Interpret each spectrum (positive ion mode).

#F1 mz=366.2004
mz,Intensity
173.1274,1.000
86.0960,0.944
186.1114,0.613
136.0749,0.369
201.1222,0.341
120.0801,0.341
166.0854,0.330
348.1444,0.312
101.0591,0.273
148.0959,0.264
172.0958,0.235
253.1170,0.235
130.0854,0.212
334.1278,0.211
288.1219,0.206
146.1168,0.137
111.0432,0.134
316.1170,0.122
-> Tentative composition C18H28N3O5+. Confidence 0.59. Retention 3.9 min.
Possible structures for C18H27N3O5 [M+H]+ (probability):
  Ser-Ile-Phe, CCC(C)C(NC(=O)C(N)CO)C(=O)NC(Cc1ccccc1)C(=O)O: 0.14
  Ser-Leu-Phe, CC(C)CC(NC(=O)C(N)CO)C(=O)NC(Cc1ccccc1)C(=O)O: 0.11
  Ile-Ser-Phe, CCC(C)C(N)C(=O)NC(CO)C(=O)NC(Cc1ccccc1)C(=O)O: 0.09
  Leu-Ser-Phe, CC(C)CC(N)C(=O)NC(CO)C(=O)NC(Cc1ccccc1)C(=O)O: 0.08
  CC(C)CC(NC(=O)C(O)CN)C(=O)NC(Cc1ccccc1)C(=O)O: 0.03
  something else: 0.55

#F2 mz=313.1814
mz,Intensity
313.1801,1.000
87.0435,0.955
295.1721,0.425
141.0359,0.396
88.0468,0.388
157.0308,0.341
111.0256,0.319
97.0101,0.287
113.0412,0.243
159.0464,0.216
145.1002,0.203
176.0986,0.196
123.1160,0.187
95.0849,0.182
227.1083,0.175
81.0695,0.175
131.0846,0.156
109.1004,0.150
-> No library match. No formula scored well. Neutral losses: H2O to 295.1721. Fragments with one fitting formula: 123.1160 C9H15+, 109.1004 C8H13+, 95.0849 C7H11+, 87.0435 C4H7O2+, 81.0695 C6H9+. Retention 3.8 min.

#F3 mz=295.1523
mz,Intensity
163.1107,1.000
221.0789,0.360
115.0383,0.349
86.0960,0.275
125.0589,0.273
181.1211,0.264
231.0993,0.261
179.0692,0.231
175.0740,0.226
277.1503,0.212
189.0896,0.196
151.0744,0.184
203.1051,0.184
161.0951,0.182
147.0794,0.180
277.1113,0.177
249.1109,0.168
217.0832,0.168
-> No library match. No formula scored well. Neutral losses: C2H6O to 249.1109, C5H8O4 to 163.1107. Fragments with one fitting formula: 163.1107 C11H15O+, 151.0744 C9H11O2+, 125.0589 C7H9O2+, 115.0383 C5H7O3+, 86.0960 C5H12N+. Retention 3.8 min.

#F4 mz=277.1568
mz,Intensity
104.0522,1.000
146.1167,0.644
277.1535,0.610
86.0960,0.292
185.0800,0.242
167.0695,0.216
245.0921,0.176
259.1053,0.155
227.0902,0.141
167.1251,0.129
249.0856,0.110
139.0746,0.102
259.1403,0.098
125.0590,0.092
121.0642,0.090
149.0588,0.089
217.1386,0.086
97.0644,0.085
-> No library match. No formula scored well. Fragments with one fitting formula: 146.1167 C7H16NO2+, 121.0642 C8H9O+, 97.0644 C6H9O+, 86.0960 C5H12N+. Retention 3.8 min.

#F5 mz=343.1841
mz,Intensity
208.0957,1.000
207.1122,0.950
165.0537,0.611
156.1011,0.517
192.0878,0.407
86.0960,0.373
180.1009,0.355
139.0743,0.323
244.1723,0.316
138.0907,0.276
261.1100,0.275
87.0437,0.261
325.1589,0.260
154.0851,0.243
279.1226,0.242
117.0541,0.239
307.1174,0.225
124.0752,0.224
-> Tentative composition C16H27N2O6+. Confidence 0.75. Retention 3.9 min.

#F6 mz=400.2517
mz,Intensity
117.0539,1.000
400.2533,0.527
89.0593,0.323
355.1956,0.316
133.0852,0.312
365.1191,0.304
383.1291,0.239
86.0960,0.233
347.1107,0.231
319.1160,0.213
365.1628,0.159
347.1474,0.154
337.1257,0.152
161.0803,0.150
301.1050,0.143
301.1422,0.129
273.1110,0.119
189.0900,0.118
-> Composition C17H38NO9+; not identified further. Retention 3.9 min.

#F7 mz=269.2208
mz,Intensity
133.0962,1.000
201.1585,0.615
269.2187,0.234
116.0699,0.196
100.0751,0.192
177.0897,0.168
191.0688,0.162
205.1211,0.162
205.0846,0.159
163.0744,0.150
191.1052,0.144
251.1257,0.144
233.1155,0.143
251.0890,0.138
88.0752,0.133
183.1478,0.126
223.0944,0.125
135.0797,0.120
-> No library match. Ranked ion formulas (unconfirmed): C15H29N2O2+ (47% of fragment height). Neutral losses: C5H8 to 201.1585. Fragments with one fitting formula: 133.0962 C5H13N2O2+, 116.0699 C5H10NO2+, 100.0751 C5H10NO+, 88.0752 C4H10NO+. Retention 3.9 min.

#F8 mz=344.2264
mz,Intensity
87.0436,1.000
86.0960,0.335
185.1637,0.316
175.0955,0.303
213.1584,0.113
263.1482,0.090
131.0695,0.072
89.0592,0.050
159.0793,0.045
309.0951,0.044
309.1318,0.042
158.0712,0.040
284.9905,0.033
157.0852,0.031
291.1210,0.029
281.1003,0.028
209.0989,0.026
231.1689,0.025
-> Tentative composition C14H34NO8+. This scan alone may not settle the call. Confidence 0.51. Retention 3.8 min.

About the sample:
Source given for the study: environmental samples
MS platform: Q Exactive
Preparation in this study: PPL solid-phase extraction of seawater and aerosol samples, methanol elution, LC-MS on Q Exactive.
Time: bloom 3
Material: seawater dissolved organic matter
Extract: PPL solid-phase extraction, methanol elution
Dataset: IIN - MART2018 Sea Spray Aerosol
